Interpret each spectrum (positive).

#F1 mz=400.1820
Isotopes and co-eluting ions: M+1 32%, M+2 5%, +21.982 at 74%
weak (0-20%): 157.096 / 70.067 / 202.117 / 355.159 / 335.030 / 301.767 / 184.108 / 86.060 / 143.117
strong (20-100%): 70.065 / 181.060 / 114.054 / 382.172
Precursor loses H2O to 382.172, CH3NO to 355.159. tR 527 s. Energy setting: 35.

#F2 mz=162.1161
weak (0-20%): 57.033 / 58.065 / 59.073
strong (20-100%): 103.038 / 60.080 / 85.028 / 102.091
Not annotated. The spectrum may be mixed. tR 525 s. Energy setting: 35.

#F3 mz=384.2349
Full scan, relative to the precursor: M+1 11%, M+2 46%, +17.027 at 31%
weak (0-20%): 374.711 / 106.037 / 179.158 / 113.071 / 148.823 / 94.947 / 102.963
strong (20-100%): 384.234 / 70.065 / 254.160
No confident match or formula. tR 527 s. Energy setting: 35.

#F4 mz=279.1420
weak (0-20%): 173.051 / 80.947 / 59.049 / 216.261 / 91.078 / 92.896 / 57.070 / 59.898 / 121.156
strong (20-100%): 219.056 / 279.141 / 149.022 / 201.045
Composition C11H20N4NaO3+; not identified further. Another ion of the same compound would help confirm this. The spectrum may be mixed. tR 527 s. Energy setting: 35.

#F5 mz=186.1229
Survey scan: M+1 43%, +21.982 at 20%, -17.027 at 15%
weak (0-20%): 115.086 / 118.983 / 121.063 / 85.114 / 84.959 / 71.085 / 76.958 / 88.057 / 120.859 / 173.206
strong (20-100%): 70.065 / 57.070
Unknown. tR 530 s. Energy setting: 35.

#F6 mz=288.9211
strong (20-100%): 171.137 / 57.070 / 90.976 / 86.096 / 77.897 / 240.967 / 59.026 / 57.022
Unknown. The spectrum may be mixed. tR 518 s. Energy setting: 35.

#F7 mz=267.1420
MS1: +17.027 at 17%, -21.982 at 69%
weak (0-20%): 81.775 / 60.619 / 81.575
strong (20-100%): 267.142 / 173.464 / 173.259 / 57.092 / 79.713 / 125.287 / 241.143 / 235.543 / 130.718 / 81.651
Composition C10H20N4NaO3+; not identified further. Another ion of the same compound would help confirm this. Some main peaks are unassigned, so the spectrum may be mixed. tR 520 s. Energy setting: 35.

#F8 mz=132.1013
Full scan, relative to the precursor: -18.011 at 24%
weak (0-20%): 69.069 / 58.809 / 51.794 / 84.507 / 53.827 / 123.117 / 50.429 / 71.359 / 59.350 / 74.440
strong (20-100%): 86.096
Likely formula C6H13NO2 ([M+H]+, ion C6H14NO2+). Likely class: Carboxylic acids and derivatives. (p = 0.85). tR 517 s. Energy setting: 35.
Possible structures for C6H13NO2 [M+H]+ (probability): Isoleucine, CCC(C)C(N)C(=O)O 21% | Leucine, CC(C)CC(N)C(=O)O 13% | 2-hydroxy-3-methylpentanamide, CCC(C)C(O)C(N)=O 6% | other 60%
Peak formulas, by exact mass: m/z 86.096 C5H12N+ loss of CH2O2 | m/z 69.069 C5H9+ loss of CH5NO2

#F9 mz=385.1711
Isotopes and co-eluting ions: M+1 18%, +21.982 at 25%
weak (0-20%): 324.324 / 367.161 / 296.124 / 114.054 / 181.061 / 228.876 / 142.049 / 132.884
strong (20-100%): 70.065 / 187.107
Precursor loses H2O to 367.161. tR 521 s. Energy setting: 35.

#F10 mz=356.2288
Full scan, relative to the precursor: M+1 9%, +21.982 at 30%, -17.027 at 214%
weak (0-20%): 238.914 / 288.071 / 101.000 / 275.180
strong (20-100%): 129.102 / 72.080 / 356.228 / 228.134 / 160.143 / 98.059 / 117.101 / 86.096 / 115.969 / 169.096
Tentative composition C16H30N5O4+. Another ion of the same compound would help confirm this. (p = 0.70). tR 527 s. Energy setting: 35.
Peak formulas, by exact mass: m/z 356.228 precursor | m/z 228.134 C10H18N3O3+ loss of C6H12N2O | m/z 169.096 C8H13N2O2+ loss of C8H17N3O2 | m/z 160.143 C7H18N3O+ loss of C9H12N2O3 | m/z 129.102 C6H13N2O+ | m/z 117.101 C5H13N2O+ | m/z 98.059 C5H8NO+ | m/z 86.096 C5H12N+ | m/z 72.080 C4H10N+

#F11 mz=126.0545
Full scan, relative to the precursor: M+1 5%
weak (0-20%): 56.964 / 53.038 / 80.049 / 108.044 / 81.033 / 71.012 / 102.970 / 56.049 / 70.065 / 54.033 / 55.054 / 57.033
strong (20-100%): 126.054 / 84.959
Composition C6H8NO2+; not identified further. Possibly formed in the source. (p = 0.98). tR 523 s. Energy setting: 35.
Peak formulas, by exact mass: m/z 126.054 precursor | m/z 108.044 C6H6NO+ loss of H2O | m/z 81.033 C5H5O+ loss of CH3NO | m/z 80.049 C5H6N+ loss of CH2O2 | m/z 71.012 C3H3O2+ loss of C3H5N | m/z 70.065 C4H8N+ loss of C2O2 | m/z 57.033 C3H5O+ loss of C3H3NO | m/z 56.049 C3H6N+ loss of C3H2O2 | m/z 55.054 C4H7+ loss of C2HNO2 | m/z 54.033 C3H4N+ loss of C3H4O2 | m/z 53.038 C4H5+ loss of C2H3NO2

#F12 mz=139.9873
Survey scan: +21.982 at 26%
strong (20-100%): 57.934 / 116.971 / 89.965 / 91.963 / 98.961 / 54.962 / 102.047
Reads as inorganic or metal-containing ion. (p = 0.80). tR 517 s. Energy setting: 35.

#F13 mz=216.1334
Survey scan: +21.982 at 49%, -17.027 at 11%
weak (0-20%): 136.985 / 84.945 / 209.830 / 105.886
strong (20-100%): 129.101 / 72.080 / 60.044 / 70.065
Likely formula C9H17N3O3 ([M+H]+, ion C9H18N3O3+). Likely class: Carboxylic acids and derivatives. (p = 0.89). tR 523 s. Energy setting: 35.
Peak formulas, by exact mass: m/z 129.101 C6H13N2O+ loss of C3H5NO2 | m/z 72.080 C4H10N+ loss of C5H8N2O3 | m/z 70.065 C4H8N+ loss of C5H10N2O3 | m/z 60.044 C2H6NO+ loss of C7H12N2O2

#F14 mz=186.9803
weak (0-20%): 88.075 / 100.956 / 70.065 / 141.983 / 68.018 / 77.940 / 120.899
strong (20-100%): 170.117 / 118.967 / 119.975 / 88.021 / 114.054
Reads as inorganic or metal-containing ion. A better scan would help confirm this. (p = 0.78) The spectrum may be mixed. tR 517 s. Energy setting: 35.

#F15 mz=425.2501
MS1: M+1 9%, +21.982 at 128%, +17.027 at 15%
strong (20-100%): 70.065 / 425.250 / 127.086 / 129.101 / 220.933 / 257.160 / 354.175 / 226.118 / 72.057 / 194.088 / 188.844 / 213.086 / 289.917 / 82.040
Likely formula C19H32N6O5 ([M+H]+, ion C19H33N6O5+). A better scan would help confirm this. (p = 0.88). tR 529 s. Energy setting: 35.
Peak formulas, by exact mass: m/z 425.250 precursor | m/z 354.175 C15H24N5O5+ loss of C4H9N | m/z 257.160 C11H21N4O3+ loss of C8H12N2O2 | m/z 226.118 C12H18O4+• | m/z 213.086 C9H13N2O4+ | m/z 129.101 C6H13N2O+ | m/z 127.086 C6H11N2O+ | m/z 82.040 C3H4N3+ | m/z 70.065 C4H8N+

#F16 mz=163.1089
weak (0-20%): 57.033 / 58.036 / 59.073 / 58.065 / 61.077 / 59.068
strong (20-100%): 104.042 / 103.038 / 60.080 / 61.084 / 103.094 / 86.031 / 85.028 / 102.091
Unassigned. The spectrum may be mixed. tR 519 s. Energy setting: 35.

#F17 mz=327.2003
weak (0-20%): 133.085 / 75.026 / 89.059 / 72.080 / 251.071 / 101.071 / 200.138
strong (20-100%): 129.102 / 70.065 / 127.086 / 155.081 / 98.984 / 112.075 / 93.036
Unknown. The spectrum may be mixed. tR 523 s. Energy setting: 35.

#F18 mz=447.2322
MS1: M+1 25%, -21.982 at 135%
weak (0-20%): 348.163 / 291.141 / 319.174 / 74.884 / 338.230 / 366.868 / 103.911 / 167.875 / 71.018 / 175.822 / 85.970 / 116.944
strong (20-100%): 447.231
Likely formula C19H32N6O5 ([M+Na]+, ion C19H32N6NaO5+). Another ion of the same compound would help confirm this. (p = 0.71). tR 526 s. Energy setting: 35.
Peak formulas, by exact mass: m/z 447.231 precursor | m/z 348.163 C14H23N5NaO4+ loss of C5H9NO | m/z 338.230 C18H29N5Na+ loss of CH3NO5 | m/z 319.174 C16H23N4O3+ loss of C3H9N2NaO2 | m/z 291.141 C12H20N4NaO3+ loss of C7H12N2O2

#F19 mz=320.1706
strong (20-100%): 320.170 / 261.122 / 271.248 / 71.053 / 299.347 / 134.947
Composition C15H22N5O3+; not identified further. A better scan would help confirm this. tR 522 s. Energy setting: 35.

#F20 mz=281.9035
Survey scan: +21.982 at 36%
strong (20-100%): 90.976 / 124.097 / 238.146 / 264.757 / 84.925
Reads as inorganic or metal-containing ion. (p = 0.65). tR 517 s. Energy setting: 35.

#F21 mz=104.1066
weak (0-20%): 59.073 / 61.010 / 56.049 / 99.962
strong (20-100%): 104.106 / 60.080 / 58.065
[M]+ of C5H14NO; a weak lead is Choline, C[N+](C)(C)CCO or something close to it. Likely class: Organonitrogen compounds. (p = 0.60). tR 526 s. Energy setting: 35.
Possible structures for C5H14NO [M]+ (probability): Choline, C[N+](C)(C)CCO 45% | other 55%
Peak formulas, by exact mass: m/z 104.106 precursor | m/z 60.080 C3H10N+ loss of C2H4O | m/z 58.065 C3H8N+ loss of C2H6O | m/z 56.049 C3H6N+ loss of C2H8O

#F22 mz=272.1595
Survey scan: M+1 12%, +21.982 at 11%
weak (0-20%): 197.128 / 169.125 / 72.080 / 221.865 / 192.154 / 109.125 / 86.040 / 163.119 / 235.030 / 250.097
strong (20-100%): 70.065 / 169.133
Likely Pro-Val-Gly, CC(C)C(NC(=O)C1CCCN1)C(=O)NCC(=O)O or a close isomer (C12H21N3O4, [M+H]+). Likely class: Carboxylic acids and derivatives. (p = 0.79). tR 531 s. Energy setting: 35.
Possible structures for C12H21N3O4 [M+H]+ (probability): Pro-Val-Gly, CC(C)C(NC(=O)C1CCCN1)C(=O)NCC(=O)O 79% | other 21%
Peak formulas, by exact mass: m/z 197.128 C10H17N2O2+ loss of C2H5NO2 | m/z 169.133 C9H17N2O+ loss of C3H5NO3 | m/z 72.080 C4H10N+ | m/z 70.065 C4H8N+

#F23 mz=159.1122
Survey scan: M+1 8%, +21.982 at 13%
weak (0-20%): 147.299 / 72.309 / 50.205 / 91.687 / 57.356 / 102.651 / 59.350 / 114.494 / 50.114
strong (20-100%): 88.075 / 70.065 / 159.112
Likely formula C7H14N2O2 ([M+H]+, ion C7H15N2O2+). (p = 0.92). tR 522 s. Energy setting: 35.
Peak formulas, by exact mass: m/z 159.112 precursor | m/z 88.075 C4H10NO+ loss of C3H5NO | m/z 70.065 C4H8N+ loss of C3H7NO2

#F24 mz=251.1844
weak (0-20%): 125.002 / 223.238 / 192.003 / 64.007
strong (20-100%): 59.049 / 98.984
Tentative composition C12H27O5+. A better scan would help confirm this. Some main peaks are unassigned, so the spectrum may be mixed. tR 516 s. Energy setting: 35.

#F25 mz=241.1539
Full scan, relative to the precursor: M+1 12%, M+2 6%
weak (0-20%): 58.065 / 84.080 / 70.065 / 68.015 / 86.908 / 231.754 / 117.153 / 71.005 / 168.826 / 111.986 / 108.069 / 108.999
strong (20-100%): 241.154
Tentative composition C12H21N2O3+. (p = 0.80). tR 524 s. Energy setting: 35.
Peak formulas, by exact mass: m/z 241.154 precursor | m/z 84.080 C5H10N+ loss of C7H11NO3 | m/z 70.065 C4H8N+ loss of C8H13NO3 | m/z 58.065 C3H8N+ loss of C9H13NO3

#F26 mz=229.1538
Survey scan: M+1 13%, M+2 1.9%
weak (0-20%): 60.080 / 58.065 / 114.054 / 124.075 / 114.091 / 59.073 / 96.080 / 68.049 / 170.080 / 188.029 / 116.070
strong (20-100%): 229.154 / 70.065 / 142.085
Tentatively Tmap, CC(C(=O)N1CCCC1C(=O)[O-])[N+](C)(C)C (C11H21N2O3, [M]+). Likely class: Carboxylic acids and derivatives. (p = 0.70). tR 516 s. Energy setting: 35.
Possible structures for C11H20N2O3 [M]+ (probability): Tmap, CC(C(=O)N1CCCC1C(=O)[O-])[N+](C)(C)C 70% | other 30%
Peak formulas, by exact mass: m/z 229.154 precursor | m/z 142.085 C7H12NO2+ loss of C4H9NO | m/z 124.075 C7H10NO+ loss of C4H11NO2 | m/z 114.091 C6H12NO+ loss of C5H9NO2 | m/z 114.054 C5H8NO2+ loss of C6H13NO | m/z 96.080 C6H10N+ loss of C5H11NO3 | m/z 70.065 C4H8N+ loss of C7H13NO3 | m/z 68.049 C4H6N+ loss of C7H15NO3 | m/z 60.080 C3H10N+ loss of C8H11NO3 | m/z 58.065 C3H8N+ loss of C8H13NO3

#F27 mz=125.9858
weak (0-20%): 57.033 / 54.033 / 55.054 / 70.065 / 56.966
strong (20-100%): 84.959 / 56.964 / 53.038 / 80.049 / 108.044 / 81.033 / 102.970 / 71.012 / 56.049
Not annotated. The spectrum may be mixed. tR 518 s. Energy setting: 35.

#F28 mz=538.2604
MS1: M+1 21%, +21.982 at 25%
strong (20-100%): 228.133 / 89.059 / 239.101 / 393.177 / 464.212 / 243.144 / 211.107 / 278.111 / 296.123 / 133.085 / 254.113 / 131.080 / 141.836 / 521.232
Precursor loses NH3 to 521.232. tR 524 s. Energy setting: 35.

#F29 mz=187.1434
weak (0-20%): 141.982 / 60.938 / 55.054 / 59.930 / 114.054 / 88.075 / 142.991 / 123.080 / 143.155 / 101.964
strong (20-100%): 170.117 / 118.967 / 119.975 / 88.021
Likely formula C9H18N2O2 ([M+H]+, ion C9H19N2O2+). Some main peaks are unassigned, so the spectrum may be mixed. The spectrum may be mixed. tR 519 s. Energy setting: 35.

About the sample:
Species: Homo sapiens
Acquired on: Obitrap ID-X Tribrid
Time: 2-10 days (fresh, pre-placement)
Clinical group: deceased body donor
Material: tibial bone
Decomposition stage: Fresh
Method: HILIC, positive ESI, metabolomics
Data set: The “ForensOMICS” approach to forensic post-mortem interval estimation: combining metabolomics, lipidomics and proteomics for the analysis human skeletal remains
